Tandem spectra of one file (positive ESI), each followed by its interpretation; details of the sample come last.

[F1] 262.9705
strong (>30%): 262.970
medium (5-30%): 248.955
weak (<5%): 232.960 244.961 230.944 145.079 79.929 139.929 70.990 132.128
Likely inorganic or metal-containing ion. This scan alone may not settle the call. It comes off at 103 s. Energy setting: 23.

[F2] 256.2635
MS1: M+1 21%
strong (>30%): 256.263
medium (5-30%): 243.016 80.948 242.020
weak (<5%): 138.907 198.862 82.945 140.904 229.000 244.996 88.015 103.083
Best ion formula, uncertain: C16H34NO+. This scan alone may not settle the call. It comes off at 107 s. Energy setting: 23.

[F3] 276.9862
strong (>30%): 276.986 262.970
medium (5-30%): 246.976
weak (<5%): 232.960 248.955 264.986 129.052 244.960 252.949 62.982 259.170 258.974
Likely inorganic or metal-containing ion. It comes off at 103 s. Energy setting: 23.

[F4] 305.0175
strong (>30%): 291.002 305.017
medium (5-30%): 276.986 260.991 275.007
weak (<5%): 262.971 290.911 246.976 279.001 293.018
Likely metal adduct ion. It comes off at 104 s. Energy setting: 23.

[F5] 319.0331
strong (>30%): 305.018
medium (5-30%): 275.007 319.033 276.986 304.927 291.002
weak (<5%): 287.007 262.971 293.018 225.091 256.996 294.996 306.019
Formula candidates: C8H15O11S+ 0.80; C12H16ClN2O2S2+ 0.11; C16H16BrO2+ 0.09. If C8H15O11S+: assigned ions: 305.018 C7H13O11S+, 291.002 C6H11O11S+, 287.007 C7H11O10S+, 276.986 C5H9O11S+, 275.007 C6H11O10S+. It comes off at 104 s. Energy setting: 23.

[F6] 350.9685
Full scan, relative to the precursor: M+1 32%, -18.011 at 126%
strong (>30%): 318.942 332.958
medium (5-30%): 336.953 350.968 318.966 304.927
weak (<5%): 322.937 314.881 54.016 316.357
Likely inorganic or metal-containing ion. It comes off at 105 s. Energy setting: 23.

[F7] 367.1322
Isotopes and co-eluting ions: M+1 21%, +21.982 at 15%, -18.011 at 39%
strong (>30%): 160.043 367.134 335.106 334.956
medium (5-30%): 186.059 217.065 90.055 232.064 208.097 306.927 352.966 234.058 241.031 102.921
Losses from the precursor: CH4O to 335.106. It comes off at 106 s. Energy setting: 23.

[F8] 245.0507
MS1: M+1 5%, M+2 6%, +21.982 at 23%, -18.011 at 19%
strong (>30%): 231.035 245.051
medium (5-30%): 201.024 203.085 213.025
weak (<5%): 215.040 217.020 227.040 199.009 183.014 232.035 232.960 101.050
Formula candidates: C9H14N2O2PS+ 0.26. It comes off at 105 s. Energy setting: 23.

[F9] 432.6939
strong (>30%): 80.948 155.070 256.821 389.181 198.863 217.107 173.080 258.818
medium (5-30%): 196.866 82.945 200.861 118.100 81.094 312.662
Likely inorganic or metal-containing ion. This scan alone may not settle the call. It comes off at 97 s. Energy setting: 23.

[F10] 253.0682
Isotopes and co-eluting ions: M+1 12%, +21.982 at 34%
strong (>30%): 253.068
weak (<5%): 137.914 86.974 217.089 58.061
Best ion formula, uncertain: C10H14NaO6+. May be an in-source fragment. It comes off at 105 s. Energy setting: 23.

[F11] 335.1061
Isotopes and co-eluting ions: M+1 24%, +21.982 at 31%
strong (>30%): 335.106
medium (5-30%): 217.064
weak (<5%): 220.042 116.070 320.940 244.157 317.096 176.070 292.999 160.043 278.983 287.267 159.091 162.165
[M+H]+ of C16H18N2O4S; a weak lead is Penicillin G, CC1(C)SC2C(NC(=O)Cc3ccccc3)C(=O)N2C1C(=O)O or something close to it. It comes off at 100 s. Energy setting: 23.
Candidates for C16H18N2O4S [M+H]+, with the chance of each: Penicillin G, CC1(C)SC2C(NC(=O)Cc3ccccc3)C(=O)N2C1C(=O)O: 68%; CC1(C)SC2(NC(=O)Cc3ccccc3)CC(=O)N2C1C(=O)O: 7%; CC1(C)SC(C2N=C(Cc3ccccc3)OC2=O)NC1C(=O)O: 6%; CC(C)(S)C1C(=O)OC2C(NC(=O)Cc3ccccc3)C(=O)N21: 6%; benzylpenillic acid, CC1(C)SC2C(C(=O)O)N=C(Cc3ccccc3)N2C1C(=O)O: 3%; none of these: 10%
Assigned peaks: 335.106 precursor; 317.096 C16H17N2O3S+ (H2O lost); 220.042 C11H10NO2S+; 217.064 C8H13N2O3S+; 176.070 C10H10NO2+; 160.043 C6H10NO2S+; 159.091 C10H11N2+; 116.070 C5H10NO2+

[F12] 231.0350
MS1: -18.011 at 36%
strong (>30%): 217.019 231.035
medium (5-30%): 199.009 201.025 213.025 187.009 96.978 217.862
Likely metal adduct ion. It comes off at 92 s. Energy setting: 23.

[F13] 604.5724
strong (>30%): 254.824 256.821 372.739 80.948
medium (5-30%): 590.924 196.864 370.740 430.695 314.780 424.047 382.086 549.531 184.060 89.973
Likely inorganic or metal-containing ion. It comes off at 95 s. Energy setting: 23.

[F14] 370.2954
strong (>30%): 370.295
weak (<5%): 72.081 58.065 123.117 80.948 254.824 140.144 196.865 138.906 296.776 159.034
Best ion formula, uncertain: C21H40NO4+. The spectrum may be mixed. It comes off at 95 s. Energy setting: 23.
Assigned peaks: 370.295 precursor; 140.144 C9H18N+; 123.117 C9H15+; 72.081 C4H10N+; 58.065 C3H8N+

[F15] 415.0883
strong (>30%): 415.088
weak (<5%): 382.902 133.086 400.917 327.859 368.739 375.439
Likely inorganic or metal-containing ion. It comes off at 107 s. Energy setting: 23.

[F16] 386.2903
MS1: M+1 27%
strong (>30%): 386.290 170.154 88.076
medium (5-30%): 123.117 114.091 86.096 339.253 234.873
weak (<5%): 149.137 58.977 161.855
[M+H]+ of C21H39NO5; a weak lead is COC(=O)CCCCCCCCC(=O)OC1CC(C)(C)N(OC)C(C)(C)C1 or something close to it. It comes off at 99 s. Energy setting: 23.
Assigned peaks: 386.290 precursor; 339.253 C20H35O4+ (CH5NO lost); 170.154 C10H20NO+; 123.117 C9H15+; 114.091 C6H12NO+; 88.076 C4H10NO+; 86.096 C5H12N+

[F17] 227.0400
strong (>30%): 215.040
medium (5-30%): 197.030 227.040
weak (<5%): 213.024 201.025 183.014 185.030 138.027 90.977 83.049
Formula candidates: C10H12ClN2S+ 0.17; C7H15O4S2+ 0.13. The spectrum may be mixed. It comes off at 102 s. Energy setting: 23.

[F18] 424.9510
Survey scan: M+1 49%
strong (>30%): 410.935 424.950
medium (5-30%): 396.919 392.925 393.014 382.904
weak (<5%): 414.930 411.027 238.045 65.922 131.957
Likely inorganic or metal-containing ion. It comes off at 101 s. Energy setting: 23.

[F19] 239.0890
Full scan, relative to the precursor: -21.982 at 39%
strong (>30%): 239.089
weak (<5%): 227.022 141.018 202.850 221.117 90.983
Best ion formula, uncertain: C10H16NaO5+. This ion alone may not settle the call. It comes off at 103 s. Energy setting: 23.

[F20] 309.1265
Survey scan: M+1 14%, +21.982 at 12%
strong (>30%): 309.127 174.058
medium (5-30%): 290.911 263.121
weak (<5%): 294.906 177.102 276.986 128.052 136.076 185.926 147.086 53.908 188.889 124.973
Likely benzylpenilloic acid, CC1(C)SC(CNC(=O)Cc2ccccc2)NC1C(=O)O (C15H20N2O3S, [M+H]+). It comes off at 97 s. Energy setting: 23.
Candidates for C15H20N2O3S [M+H]+, with the chance of each: benzylpenilloic acid, CC1(C)SC(CNC(=O)Cc2ccccc2)NC1C(=O)O: 73%; none of these: 27%
Assigned peaks: 309.127 precursor; 263.121 C14H19N2OS+ (CH2O2 lost); 177.102 C10H13N2O+; 174.058 C7H12NO2S+ from *CC1NC(C(=O)O)C(C)(C)S1; 136.076 C8H10NO+ from *NC(=O)Cc1ccccc1; 128.052 C6H10NS+

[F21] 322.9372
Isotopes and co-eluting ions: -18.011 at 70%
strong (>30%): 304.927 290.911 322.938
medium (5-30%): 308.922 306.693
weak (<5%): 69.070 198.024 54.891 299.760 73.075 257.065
Likely inorganic or metal-containing ion. It comes off at 105 s. Energy setting: 23.

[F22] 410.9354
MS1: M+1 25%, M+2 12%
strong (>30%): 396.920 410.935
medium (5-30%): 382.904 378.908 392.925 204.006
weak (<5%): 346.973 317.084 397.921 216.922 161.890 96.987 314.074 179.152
Likely inorganic or metal-containing ion. It comes off at 103 s. Energy setting: 23.

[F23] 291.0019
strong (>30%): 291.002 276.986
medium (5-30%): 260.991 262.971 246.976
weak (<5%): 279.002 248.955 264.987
Likely inorganic or metal-containing ion. It comes off at 103 s. Energy setting: 23.

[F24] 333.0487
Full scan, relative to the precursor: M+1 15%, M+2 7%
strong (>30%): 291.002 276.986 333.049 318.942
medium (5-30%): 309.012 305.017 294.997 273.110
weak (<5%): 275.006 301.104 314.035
Losses from the precursor: C3H6 to 291.002, C4H8 to 276.986. It comes off at 108 s. Energy setting: 23.

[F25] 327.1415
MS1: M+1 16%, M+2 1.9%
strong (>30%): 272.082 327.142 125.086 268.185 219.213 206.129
Best ion formula, uncertain: C14H24NaO7+. This scan alone may not settle the call. Some main peaks are unassigned, so the spectrum may be mixed. It comes off at 106 s. Energy setting: 23.

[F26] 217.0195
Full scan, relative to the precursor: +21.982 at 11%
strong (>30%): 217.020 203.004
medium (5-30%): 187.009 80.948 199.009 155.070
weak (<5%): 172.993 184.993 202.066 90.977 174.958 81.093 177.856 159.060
Losses from the precursor: H2O to 199.009, CH2O to 187.009. Formula candidates: C8H10ClN2OS+ 0.79; C7H10N2O2PS+ 0.18. If right, neutral C8H9ClN2OS, [M+H]+. If C8H10ClN2OS+: peaks explained: 203.004 C7H8ClN2OS+, 199.009 C8H8ClN2S+, 187.009 C7H8ClN2S+, 184.993 C7H6ClN2S+, 172.993 C6H6ClN2S+. It comes off at 93 s. Energy setting: 23.

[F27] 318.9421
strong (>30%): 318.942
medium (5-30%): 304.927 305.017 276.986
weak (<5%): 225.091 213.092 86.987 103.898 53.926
Likely inorganic or metal-containing ion. This scan alone may not settle the call. It comes off at 93 s. Energy setting: 23.

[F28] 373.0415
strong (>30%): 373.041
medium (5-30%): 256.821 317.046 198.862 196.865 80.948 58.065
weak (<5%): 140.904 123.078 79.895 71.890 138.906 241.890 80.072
Likely inorganic or metal-containing ion. It comes off at 100 s. Energy setting: 23.

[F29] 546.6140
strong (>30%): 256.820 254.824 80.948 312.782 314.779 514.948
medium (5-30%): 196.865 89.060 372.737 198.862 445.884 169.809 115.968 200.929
Likely inorganic or metal-containing ion. It comes off at 96 s. Energy setting: 23.

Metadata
Sample origin: Homo sapiens
Mass spectrometer: Thermo Orbitrap Exploris 240
Preparation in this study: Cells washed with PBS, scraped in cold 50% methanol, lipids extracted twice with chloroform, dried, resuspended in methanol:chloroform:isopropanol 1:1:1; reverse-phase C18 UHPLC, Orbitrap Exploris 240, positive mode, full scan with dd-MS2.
Run details: material: cultured fibroblast cells; treatment: HCMV infection (TB40/E-GFP); time: 72 hours post infection; strain: HFF-hTERT fibroblasts
Title: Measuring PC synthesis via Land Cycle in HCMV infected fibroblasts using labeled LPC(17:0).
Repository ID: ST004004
